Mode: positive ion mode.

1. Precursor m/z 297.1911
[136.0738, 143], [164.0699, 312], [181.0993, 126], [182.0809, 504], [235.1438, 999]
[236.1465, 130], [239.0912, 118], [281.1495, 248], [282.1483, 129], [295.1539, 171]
No confident match or formula. RT 2.7 min.

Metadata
Source: Cyanobacteria
Mass spectrometer: maXis
Title: Cyanobacteria Plate 32 33 34
